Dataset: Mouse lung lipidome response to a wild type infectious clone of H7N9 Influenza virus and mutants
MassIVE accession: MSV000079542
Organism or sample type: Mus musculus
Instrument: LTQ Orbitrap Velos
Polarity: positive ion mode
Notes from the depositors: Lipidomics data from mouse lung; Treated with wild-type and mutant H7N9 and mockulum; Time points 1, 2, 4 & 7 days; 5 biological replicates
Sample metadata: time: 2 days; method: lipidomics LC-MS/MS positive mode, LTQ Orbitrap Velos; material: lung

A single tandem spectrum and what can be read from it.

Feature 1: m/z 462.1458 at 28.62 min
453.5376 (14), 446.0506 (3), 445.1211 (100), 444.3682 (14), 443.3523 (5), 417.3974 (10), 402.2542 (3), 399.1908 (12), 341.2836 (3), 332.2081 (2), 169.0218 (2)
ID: Reads as siloxane background ion. A better scan would help confirm this. Estimated probability 0.93.
